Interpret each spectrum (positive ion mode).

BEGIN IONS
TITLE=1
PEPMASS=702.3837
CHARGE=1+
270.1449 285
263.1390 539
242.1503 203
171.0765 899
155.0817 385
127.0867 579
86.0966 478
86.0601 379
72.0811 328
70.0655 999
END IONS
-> Tentative composition C34H52N7O9+. It comes off at 6.0 min.
Annotated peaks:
70.0655: C4H8N+
72.0811: C4H10N+
86.0601: C4H8NO+
86.0966: C5H12N+
127.0867: C6H11N2O+
155.0817: C7H11N2O2+
171.0765: C7H11N2O3+
242.1503: C11H20N3O3+
263.1390: C14H19N2O3+
270.1449: C12H20N3O4+

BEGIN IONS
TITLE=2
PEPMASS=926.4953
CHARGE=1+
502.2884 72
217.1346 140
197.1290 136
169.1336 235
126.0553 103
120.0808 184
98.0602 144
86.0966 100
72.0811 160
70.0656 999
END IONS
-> Tentatively CCC(C)C(NC(=O)C(Cc1ccccc1)NC(=O)C1CCCN1C(=O)C1CCCN1C(=O)C(N)C(C)C)C(=O)NC(CCC(N)=O)C(=O)N1CCCC1C(=O)NC(CCC(=O)O)C(=O)O or a related isomer (C45H67N9O12, [M+H]+). It comes off at 6.2 min.
Annotated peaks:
70.0656: C4H8N+
72.0811: C4H10N+
86.0966: C5H12N+
98.0602: C5H8NO+
120.0808: C8H10N+
126.0553: C6H8NO2+
169.1336: C9H17N2O+
197.1290: C10H17N2O2+
217.1346: C13H17N2O+
Chance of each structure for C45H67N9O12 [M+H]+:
CCC(C)C(NC(=O)C(Cc1ccccc1)NC(=O)C1CCCN1C(=O)C1CCCN1C(=O)C(N)C(C)C)C(=O)NC(CCC(N)=O)C(=O)N1CCCC1C(=O)NC(CCC(=O)O)C(=O)O (15%)
CC(C)CC(NC(=O)C(Cc1ccccc1)NC(=O)C1CCCN1C(=O)C1CCCN1C(=O)C(N)C(C)C)C(=O)NC(CCC(N)=O)C(=O)N1CCCC1C(=O)NC(CCC(=O)O)C(=O)O (in silico) (4%)
something else (81%)

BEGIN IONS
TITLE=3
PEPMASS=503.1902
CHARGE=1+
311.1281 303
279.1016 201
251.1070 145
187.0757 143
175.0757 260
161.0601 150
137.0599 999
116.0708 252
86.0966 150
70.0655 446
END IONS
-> Fragments with one fitting formula: 137.0599 C8H9O2+, 116.0708 C5H10NO2+, 86.0966 C5H12N+, 70.0655 C4H8N+. Possible markers: 86.0966 (leucine or isoleucine immonium), 70.0655 (proline immonium). No formula scored well. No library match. It comes off at 6.2 min.

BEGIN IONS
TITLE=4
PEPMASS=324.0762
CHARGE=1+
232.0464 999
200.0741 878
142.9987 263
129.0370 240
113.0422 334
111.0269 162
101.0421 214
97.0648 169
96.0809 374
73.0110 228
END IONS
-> Fragments with one fitting formula: 97.0648 C6H9O+, 96.0809 C6H10N+. No formula scored well. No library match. It comes off at 6.3 min.

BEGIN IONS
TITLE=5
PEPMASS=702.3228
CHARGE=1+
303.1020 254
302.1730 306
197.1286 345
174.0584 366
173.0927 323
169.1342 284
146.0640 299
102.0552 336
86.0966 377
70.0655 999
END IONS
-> Fragments with one fitting formula: 173.0927 C7H13N2O3+, 169.1342 C9H17N2O+, 102.0552 C4H8NO2+, 86.0966 C5H12N+, 70.0655 C4H8N+. Possible markers: 86.0966 (leucine or isoleucine immonium), 70.0655 (proline immonium). No formula scored well. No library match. It comes off at 6.3 min.

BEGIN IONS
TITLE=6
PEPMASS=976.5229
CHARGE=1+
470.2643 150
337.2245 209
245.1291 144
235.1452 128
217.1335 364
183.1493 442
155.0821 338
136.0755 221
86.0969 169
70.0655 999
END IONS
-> Fragments with one fitting formula: 155.0821 C7H11N2O2+, 136.0755 C8H10NO+, 86.0969 C5H12N+, 70.0655 C4H8N+. Possible markers: 136.0755 (tyrosine immonium), 86.0969 (leucine or isoleucine immonium), 70.0655 (proline immonium). No formula scored well. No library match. It comes off at 6.5 min.

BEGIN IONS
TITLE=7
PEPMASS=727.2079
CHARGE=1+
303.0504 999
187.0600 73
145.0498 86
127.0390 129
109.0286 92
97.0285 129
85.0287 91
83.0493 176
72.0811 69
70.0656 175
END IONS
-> Fragments with one fitting formula: 145.0498 C6H9O4+, 127.0390 C6H7O3+, 109.0286 C6H5O2+, 97.0285 C5H5O2+, 85.0287 C4H5O2+, 83.0493 C5H7O+, 72.0811 C4H10N+, 70.0656 C4H8N+. Possible markers: 70.0656 (proline immonium). Ranked ion formulas (unconfirmed): C24H43N2O21S+ (94% of fragment height). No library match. It comes off at 6.7 min.

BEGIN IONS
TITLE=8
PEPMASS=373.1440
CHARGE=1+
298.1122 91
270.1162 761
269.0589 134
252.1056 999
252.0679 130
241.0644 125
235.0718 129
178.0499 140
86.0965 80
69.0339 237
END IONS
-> Fragments with one fitting formula: 86.0965 C5H12N+, 69.0339 C4H5O+. No formula scored well. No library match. It comes off at 7.0 min.

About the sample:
Sample origin: Bacteroides thetaiotaomicron
Instrument: Q Exactive
Study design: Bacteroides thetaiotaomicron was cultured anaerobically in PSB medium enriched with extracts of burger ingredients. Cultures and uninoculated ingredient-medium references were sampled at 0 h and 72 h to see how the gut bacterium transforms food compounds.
Treatment: Onions extract
Strain: VPI-5482
Extract: C18 SPE, methanol-water (1:1)
Method: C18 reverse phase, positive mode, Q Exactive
Time: 72 h
Medium: PSB
Title: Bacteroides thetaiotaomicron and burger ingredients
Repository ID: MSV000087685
